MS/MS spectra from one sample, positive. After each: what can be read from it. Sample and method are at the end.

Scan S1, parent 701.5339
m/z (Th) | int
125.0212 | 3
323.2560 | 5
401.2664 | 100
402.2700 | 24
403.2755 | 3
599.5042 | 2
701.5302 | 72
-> Not annotated. RT = 15.7 min

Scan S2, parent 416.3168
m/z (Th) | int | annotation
80.9506 | 5 | 
96.0199 | 4 | 
97.1037 | 6 | 
119.0865 | 6 | C9H11+
122.9689 | 4 | 
125.0608 | 6 | C7H9O2+
137.0508 | 5 | 
141.0519 | 4 | 
149.1248 | 4 | 
151.0747 | 20 | C9H11O2+
153.0551 | 100 | C8H9O3+
161.1337 | 8 | 
177.1650 | 5 | C13H21+
189.0948 | 6 | 
273.0839 | 5 | 
299.2380 | 5 | C21H31O+
-> Best ion formula, uncertain: C26H42NO3+. RT = 15.3 min

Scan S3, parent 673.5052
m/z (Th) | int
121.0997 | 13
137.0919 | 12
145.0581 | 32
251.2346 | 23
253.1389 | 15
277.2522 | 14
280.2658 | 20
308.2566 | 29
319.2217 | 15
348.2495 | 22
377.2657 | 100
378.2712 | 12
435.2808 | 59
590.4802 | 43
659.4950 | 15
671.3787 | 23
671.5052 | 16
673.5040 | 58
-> Unassigned. RT = 16.0 min

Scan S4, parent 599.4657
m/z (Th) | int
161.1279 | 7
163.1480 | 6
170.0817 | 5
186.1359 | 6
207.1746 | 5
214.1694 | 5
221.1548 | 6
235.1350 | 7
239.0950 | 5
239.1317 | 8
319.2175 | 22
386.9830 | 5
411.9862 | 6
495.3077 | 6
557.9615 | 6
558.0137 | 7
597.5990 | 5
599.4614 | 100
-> Fragments with one fitting formula: 170.0817 C8H12NO3+, 163.1480 C12H19+. RT = 14.9 min

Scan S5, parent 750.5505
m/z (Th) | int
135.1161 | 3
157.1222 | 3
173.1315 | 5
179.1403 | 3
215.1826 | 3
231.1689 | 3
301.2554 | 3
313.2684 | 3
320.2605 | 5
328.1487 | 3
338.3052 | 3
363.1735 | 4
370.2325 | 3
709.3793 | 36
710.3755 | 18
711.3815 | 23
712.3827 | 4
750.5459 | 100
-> The ion is C41H77NNaO9+. This ion alone may not settle the call. RT = 14.6 min

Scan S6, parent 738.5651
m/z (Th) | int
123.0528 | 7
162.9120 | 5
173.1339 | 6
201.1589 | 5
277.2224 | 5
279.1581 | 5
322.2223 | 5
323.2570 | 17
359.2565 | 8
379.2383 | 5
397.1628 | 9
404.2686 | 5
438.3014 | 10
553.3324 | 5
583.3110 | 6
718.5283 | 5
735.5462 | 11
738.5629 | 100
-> Best ion formula, uncertain: C44H77NNaO6+. This ion alone may not settle the call. RT = 15.3 min

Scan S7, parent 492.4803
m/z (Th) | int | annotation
121.0660 | 3 | 
137.0672 | 2 | 
155.1386 | 3 | 
196.0919 | 2 | 
196.2062 | 12 | C13H26N+
197.1823 | 2 | 
208.1680 | 3 | 
208.2053 | 100 | C14H26N+
209.2121 | 14 | 
226.2177 | 12 | C14H28NO+
227.2184 | 3 | 
236.2385 | 5 | C16H30N+
237.2387 | 6 | 
251.1355 | 3 | 
264.2793 | 3 | 
284.2970 | 4 | 
327.0722 | 3 | 
391.2356 | 3 | 
-> Best ion formula, uncertain: C32H62NO2+. This scan alone may not settle the call. RT = 16.0 min

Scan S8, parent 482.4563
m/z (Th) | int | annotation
184.0772 | 4 | 
191.1782 | 4 | 
196.2086 | 6 | 
208.2063 | 100 | C14H26N+
209.0720 | 6 | 
209.2082 | 22 | 
223.0910 | 4 | 
226.2160 | 31 | C14H28NO+
228.2323 | 4 | C14H30NO+
236.2383 | 25 | C16H30N+
237.2510 | 7 | 
254.2522 | 9 | 
256.2632 | 4 | C16H34NO+
264.2672 | 22 | 
265.2211 | 5 | 
283.2631 | 5 | C18H35O2+
315.1821 | 4 | 
480.3235 | 5 | 
-> Best ion formula, uncertain: C30H60NO3+. This scan alone may not settle the call. RT = 14.8 min

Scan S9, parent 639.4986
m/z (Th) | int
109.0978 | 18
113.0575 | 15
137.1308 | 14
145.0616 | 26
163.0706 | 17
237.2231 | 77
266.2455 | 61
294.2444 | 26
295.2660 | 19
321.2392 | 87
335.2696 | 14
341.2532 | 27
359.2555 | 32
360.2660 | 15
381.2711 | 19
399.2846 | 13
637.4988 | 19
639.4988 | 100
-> Unknown. RT = 15.8 min

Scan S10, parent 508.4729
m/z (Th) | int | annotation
97.0513 | 4 | 
123.1162 | 5 | C9H15+
149.1322 | 4 | C11H17+
163.1490 | 5 | C12H19+
167.0639 | 4 | 
170.0536 | 5 | 
182.1905 | 5 | C12H24N+
224.2392 | 23 | 
225.2421 | 9 | 
236.2376 | 100 | C16H30N+
237.2404 | 23 | 
254.2440 | 10 | 
262.2548 | 4 | 
274.2529 | 5 | C19H32N+
343.2949 | 4 | 
429.3168 | 4 | 
445.3778 | 5 | 
473.4289 | 5 | 
-> Best ion formula, uncertain: C32H62NO3+. This ion alone may not settle the call. RT = 15.2 min

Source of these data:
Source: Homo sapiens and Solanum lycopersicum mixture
Instrument: maXis
Extract: 70/30 methanol/water, SPE Oasis HLB
Serum percent: 0
Material: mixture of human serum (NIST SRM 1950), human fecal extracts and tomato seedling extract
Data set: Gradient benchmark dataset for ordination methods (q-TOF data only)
